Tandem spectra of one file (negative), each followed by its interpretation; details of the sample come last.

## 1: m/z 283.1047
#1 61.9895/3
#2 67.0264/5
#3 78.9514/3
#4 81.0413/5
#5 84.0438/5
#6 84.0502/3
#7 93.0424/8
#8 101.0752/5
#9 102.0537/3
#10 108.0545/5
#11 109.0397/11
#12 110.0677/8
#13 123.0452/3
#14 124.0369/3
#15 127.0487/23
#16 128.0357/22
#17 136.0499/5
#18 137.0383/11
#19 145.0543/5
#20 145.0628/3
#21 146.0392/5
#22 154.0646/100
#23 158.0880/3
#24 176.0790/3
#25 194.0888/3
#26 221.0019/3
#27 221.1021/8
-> The ion is C11H15N4O5-. This scan alone may not settle the call. RT = 432 s

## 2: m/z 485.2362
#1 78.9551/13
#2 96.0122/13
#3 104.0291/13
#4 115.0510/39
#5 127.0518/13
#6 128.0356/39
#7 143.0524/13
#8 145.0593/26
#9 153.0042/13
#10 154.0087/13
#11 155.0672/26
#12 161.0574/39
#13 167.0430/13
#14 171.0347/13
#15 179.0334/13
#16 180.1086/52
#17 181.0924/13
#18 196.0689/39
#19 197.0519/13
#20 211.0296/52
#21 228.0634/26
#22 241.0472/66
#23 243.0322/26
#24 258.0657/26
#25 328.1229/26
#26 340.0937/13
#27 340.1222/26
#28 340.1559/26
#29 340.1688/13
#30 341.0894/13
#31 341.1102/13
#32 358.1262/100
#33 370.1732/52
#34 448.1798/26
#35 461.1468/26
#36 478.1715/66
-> Low-mass fragments fit 128.0356 C5H6NO3-, 115.0510 C4H7N2O2-. The spectrum may be mixed. RT = 430 s

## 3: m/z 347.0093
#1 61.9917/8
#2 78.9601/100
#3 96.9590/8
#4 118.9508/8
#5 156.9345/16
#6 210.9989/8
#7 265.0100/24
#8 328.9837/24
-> Likely inorganic or metal-containing ion. Estimated probability 0.65. RT = 428 s

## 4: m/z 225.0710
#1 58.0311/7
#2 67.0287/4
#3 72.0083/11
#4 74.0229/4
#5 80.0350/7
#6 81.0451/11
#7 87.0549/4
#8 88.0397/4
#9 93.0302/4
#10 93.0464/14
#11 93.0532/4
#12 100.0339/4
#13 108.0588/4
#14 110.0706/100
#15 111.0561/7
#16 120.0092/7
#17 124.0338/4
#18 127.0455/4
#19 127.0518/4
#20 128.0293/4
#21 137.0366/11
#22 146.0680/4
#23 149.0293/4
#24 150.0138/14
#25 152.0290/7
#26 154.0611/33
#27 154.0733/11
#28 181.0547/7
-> Low-mass fragments fit 111.0561 C5H7N2O-, 81.0451 C4H5N2-, 72.0083 C2H2NO2-. RT = 424 s

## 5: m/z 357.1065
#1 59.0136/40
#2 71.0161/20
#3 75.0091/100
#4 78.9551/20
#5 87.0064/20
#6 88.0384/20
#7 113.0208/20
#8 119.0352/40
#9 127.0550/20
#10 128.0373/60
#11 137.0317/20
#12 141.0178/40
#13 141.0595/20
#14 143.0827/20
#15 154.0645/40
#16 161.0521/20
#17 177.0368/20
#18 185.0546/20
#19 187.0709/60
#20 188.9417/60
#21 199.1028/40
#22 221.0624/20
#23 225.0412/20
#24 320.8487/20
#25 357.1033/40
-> Low-mass fragments fit 127.0550 C10H7-, 75.0091 C2H3O3-, 59.0136 C2H3O2-. The spectrum may be mixed. RT = 427 s

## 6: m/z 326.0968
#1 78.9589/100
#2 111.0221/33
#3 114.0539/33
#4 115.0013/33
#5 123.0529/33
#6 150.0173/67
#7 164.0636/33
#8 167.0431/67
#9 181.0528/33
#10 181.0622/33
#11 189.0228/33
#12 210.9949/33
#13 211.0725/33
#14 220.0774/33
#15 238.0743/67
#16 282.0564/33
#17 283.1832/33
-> Best ion formula, uncertain: C11H17N3NaO7-. This ion alone may not settle the call. RT = 425 s

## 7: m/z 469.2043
#1 95.0291/10
#2 98.0178/10
#3 113.0374/21
#4 114.0526/10
#5 127.0520/21 [C5H7N2O2-]
#6 140.0402/21
#7 145.0629/100
#8 146.0648/10
#9 174.9734/10
#10 176.0475/10 [C10H8O3-•]
#11 183.0437/41
#12 196.0751/31
#13 209.1033/10
#14 225.0541/21
#15 227.1183/21 [C14H15N2O-]
#16 242.0587/10
#17 242.0740/31
#18 257.1257/31 [C10H17N4O4-]
#19 259.0987/10
#20 324.1192/10 [C14H18N3O6-]
#21 342.1340/52 [C17H18N4O4-•]
#22 354.1307/10 [C15H20N3O7-]
#23 372.1445/10 [C18H20N4O5-•]
#24 388.1624/10 [C18H22N5O5- loss of CH7NO3]
#25 388.1846/10 [C15H26N5O7- loss of C4H3NO]
#26 428.2098/10
#27 451.1870/10
#28 458.2162/10
#29 462.1680/21
-> Best ion formula, uncertain: C19H29N6O8-. Estimated probability 0.58. The spectrum may be mixed. RT = 421 s

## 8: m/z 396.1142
#1 44.9944/2
#2 57.0357/5
#3 59.0126/7
#4 67.0196/2
#5 69.0361/5
#6 71.0138/7 [C3H3O2-]
#7 72.9942/34
#8 73.0302/83 [C3H5O2-]
#9 83.0165/10
#10 85.0257/27
#11 89.0274/5
#12 95.0154/7
#13 98.0219/2
#14 99.0066/7
#15 100.0369/7
#16 101.0245/50 [C4H5O3-]
#17 102.0254/2
#18 103.0399/7 [C4H7O3-]
#19 112.0432/5
#20 112.0476/2
#21 113.0225/100
#22 114.9999/2
#23 119.0292/5
#24 124.0370/2
#25 129.0123/2
#26 130.0486/2
#27 130.0566/2
#28 131.0376/62 [C8H5NO-•]
#29 142.0477/2
#30 147.0276/2
#31 157.0140/28 [C6H5O5-]
#32 175.0236/16 [C6H7O6-]
#33 216.0316/2
#34 396.1092/2
-> Ion C14H22NO12-, likely [M-H]- of C14H23NO12; structure open. Estimated probability 0.95. RT = 422 s.
Possible structures for C14H23NO12 [M-H]- (probability): 10% beta-GlcpA-(1->3)-GalpNAc, CC(=O)NC1C(O)OC(CO)C(O)C1OC1OC(C(=O)O)C(O)C(O)C1O; 8% alpha-GlcNAc-(1->4)-GlcA, CC(=O)NC1C(OC2C(C(=O)O)OC(O)C(O)C2O)OC(CO)C(O)C1O; 82% none of these

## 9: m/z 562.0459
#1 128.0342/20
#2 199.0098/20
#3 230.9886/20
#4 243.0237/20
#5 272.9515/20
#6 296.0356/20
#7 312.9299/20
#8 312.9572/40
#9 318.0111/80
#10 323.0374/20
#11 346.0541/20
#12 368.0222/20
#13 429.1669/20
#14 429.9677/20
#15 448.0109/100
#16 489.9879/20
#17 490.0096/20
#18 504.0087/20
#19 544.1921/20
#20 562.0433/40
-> Tentative formulas, best first: C15H22N3O16P2-, score 0.44. RT = 433 s

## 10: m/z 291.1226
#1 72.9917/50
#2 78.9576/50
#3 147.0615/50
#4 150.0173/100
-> Best ion formula, uncertain: C16H19O5-. Much of the strong signal is not assigned to this ion. RT = 424 s

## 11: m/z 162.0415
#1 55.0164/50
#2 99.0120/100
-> Best ion formula, uncertain: C5H8NO5-. This ion alone may not settle the call. Much of the strong signal is not assigned to this ion. The spectrum may be mixed. RT = 427 s

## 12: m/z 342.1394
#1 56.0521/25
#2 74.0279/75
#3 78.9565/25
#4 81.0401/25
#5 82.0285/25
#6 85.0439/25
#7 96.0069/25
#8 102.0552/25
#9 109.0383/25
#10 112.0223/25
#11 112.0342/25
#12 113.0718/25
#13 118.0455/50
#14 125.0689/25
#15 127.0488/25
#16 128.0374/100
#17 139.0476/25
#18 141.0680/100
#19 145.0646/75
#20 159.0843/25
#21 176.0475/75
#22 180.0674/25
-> Low-mass fragments fit 113.0718 C5H9N2O-, 102.0552 C4H8NO2-. RT = 421 s

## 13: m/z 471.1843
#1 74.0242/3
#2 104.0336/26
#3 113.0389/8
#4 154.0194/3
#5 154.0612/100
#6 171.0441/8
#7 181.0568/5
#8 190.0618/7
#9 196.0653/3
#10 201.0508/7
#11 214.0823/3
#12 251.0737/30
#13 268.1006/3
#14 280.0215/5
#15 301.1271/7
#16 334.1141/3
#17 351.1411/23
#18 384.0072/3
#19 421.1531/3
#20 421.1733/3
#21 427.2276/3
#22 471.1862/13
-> Tentative formulas, best first: C24H25F2N4O4-, score 0.08. Low-mass fragments fit 154.0612 C6H8N3O2-, 113.0389 C9H5-. RT = 422 s

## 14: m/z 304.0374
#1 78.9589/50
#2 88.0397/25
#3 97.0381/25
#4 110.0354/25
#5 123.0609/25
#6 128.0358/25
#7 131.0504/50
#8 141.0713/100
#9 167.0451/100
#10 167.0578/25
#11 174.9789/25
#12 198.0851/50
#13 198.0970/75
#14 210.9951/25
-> Low-mass fragments fit 141.0713 C11H9-, 110.0354 C4H4N3O-, 88.0397 C3H6NO2-. The spectrum may be mixed. RT = 433 s

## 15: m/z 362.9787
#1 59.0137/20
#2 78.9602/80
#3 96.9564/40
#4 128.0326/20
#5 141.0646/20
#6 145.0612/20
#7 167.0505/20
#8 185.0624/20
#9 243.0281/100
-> Low-mass fragments fit 145.0612 C5H9N2O3-, 59.0137 C2H3O2-. RT = 433 s

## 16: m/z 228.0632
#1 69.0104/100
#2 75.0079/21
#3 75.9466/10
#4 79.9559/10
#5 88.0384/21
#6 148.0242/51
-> Tentative formulas, best first: C6H15NO6P-, score 0.15. Low-mass fragments fit 75.0079 C2H3O3-, 69.0104 C2HN2O-. The spectrum may be mixed. RT = 423 s

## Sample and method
Source: Homo sapiens
Mass spectrometer: ABI Sciex 6600 TripleTOF
Preparation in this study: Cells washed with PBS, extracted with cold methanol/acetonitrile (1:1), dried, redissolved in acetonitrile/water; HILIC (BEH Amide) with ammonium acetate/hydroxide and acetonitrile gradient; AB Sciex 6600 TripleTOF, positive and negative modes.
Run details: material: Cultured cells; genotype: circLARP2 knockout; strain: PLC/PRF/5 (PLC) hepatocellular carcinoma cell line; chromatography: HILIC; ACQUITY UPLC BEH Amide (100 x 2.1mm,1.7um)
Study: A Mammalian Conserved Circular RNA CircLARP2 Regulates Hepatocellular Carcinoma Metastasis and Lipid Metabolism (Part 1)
